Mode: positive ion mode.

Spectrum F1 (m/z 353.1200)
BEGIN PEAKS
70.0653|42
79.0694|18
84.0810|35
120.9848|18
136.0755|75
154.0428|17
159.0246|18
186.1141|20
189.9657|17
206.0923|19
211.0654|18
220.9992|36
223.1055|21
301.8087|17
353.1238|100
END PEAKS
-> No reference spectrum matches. No formula scored well. Fragments with one fitting formula: 84.0810 C5H10N+, 70.0653 C4H8N+. Elutes at 26 s.

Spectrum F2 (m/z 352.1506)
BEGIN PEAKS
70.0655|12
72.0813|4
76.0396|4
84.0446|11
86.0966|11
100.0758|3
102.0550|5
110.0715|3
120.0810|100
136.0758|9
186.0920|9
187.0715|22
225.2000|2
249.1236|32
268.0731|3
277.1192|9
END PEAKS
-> [M+H]+ of C16H21N3O6; probably Phe-Glu-Gly, NC(Cc1ccccc1)C(=O)NC(CCC(=O)O)C(=O)NCC(=O)O or a near isomer. Likely class: Polypeptides. Elutes at 33 s.
Assigned peaks: m/z 70.0655 C4H8N+; m/z 84.0446 C4H6NO+; m/z 86.0966 C5H12N+; m/z 102.0550 C4H8NO2+; m/z 120.0810 C8H10N+; m/z 136.0758 C8H10NO+; m/z 186.0920 C12H12NO+ (loss of C4H10N2O5); m/z 187.0715 C7H11N2O4+ (loss of C9H11NO2); m/z 249.1236 C13H17N2O3+ (loss of C3H5NO3); m/z 277.1192 C14H17N2O4+ (loss of C2H5NO2)
Candidates for C16H21N3O6 [M+H]+, with the chance of each: Phe-Glu-Gly, NC(Cc1ccccc1)C(=O)NC(CCC(=O)O)C(=O)NCC(=O)O: 74%; not listed: 26%

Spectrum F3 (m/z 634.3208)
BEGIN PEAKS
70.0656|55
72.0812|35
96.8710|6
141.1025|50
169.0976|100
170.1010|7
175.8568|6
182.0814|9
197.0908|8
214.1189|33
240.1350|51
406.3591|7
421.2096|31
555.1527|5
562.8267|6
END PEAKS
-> Ion C29H44N7O9+, likely [M+H]+ of C29H43N7O9; structure open. Likely class: Polypeptides. Elutes at 133 s.
Assigned peaks: m/z 70.0656 C4H8N+; m/z 72.0812 C4H10N+; m/z 141.1025 C7H13N2O+; m/z 169.0976 C8H13N2O2+; m/z 182.0814 C9H12NO3+; m/z 214.1189 C9H16N3O3+; m/z 240.1350 C11H18N3O3+; m/z 421.2096 C20H29N4O6+
Candidates for C29H43N7O9 [M+H]+, with the chance of each: CC(NC(=O)C(C)NC(=O)C1CCCN1C(=O)C(CC(N)=O)NC(=O)C(N)C(C)C)C(=O)NC(Cc1ccc(O)cc1)C(=O)O (in silico): 17%; not listed: 83%

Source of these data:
Organism: Mus musculus
Instrument: Q Exactive
Method: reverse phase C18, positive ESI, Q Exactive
Extract: methanol-water (1:1)
Material: stomach
Study: ABX 3D Mouse Plates 1-16
Keywords: 3DMouse
Accession: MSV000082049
